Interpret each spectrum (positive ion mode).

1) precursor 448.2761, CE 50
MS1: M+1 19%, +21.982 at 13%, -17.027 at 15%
72.0806[100%] [C4H10N+] 55.0541[25%] [C4H7+] 129.1023[22%] [C6H13N2O+] 175.1070[19%] [C7H15N2O3+]
97.9436[18%] 186.9241[16%] 135.0457[16%] 271.1403[15%] [C11H19N4O4+]
-> Tentative composition C19H38N5O7+. A better scan would help confirm this. (p = 0.75). Eluted at 6.6 min.

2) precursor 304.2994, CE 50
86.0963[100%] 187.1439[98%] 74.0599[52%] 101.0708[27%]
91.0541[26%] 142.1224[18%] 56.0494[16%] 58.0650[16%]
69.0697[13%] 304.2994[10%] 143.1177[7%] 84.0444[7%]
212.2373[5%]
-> Likely Benzododecinium, CCCCCCCCCCCC[N+](C)(C)Cc1ccccc1 or a close isomer (C21H38N, [M]+). Much of the strong signal is not assigned to this ion. The spectrum may be mixed. Eluted at 6.6 min.

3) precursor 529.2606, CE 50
86.0599[100%] [C4H8NO+] 171.0763[83%] [C7H11N2O3+] 143.0814[62%] [C6H11N2O2+] 72.0806[56%] [C4H10N+]
270.1449[26%] [C12H20N3O4+] 86.0963[23%] [C5H12N+] 359.1936[16%] [C17H29NO7+•] 70.0650[16%] [C4H8N+]
129.1020[15%] [C6H13N2O+] 68.0494[14%] [C4H6N+] 143.1176[12%] [C7H15N2O+] 242.1488[11%] [C11H20N3O3+]
189.1232[8%] [C8H17N2O3+] 157.0968[5%] [C7H13N2O2+]
-> Likely formula C22H36N6O9 ([M+H]+, ion C22H37N6O9+). (p = 0.77) The spectrum may be mixed. Eluted at 6.6 min.

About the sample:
Organism: Escherichia coli
MS platform: Thermo Orbitrap Exploris 240
Strain: clinical isolate
Material: culture supernatant
Time: 0 h
Dose: 4x MIC
Project: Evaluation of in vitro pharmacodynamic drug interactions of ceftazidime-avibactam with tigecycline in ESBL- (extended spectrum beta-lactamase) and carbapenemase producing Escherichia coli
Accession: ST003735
